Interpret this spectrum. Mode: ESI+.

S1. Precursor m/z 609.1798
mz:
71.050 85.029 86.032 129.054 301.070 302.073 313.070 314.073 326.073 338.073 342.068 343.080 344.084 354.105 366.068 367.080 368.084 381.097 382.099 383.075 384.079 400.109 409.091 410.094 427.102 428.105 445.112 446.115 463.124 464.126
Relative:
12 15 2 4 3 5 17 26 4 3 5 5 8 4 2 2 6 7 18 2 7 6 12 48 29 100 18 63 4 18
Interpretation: The ion is C28H33O15+. Much of the strong signal is not assigned to this ion. It comes off at 5.2 min.

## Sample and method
Organism or sample type: Senna alexandrina
Instrument: Orbitrap Fusion
Material: leaf
Setting: botanical garden, adult live plants
Study: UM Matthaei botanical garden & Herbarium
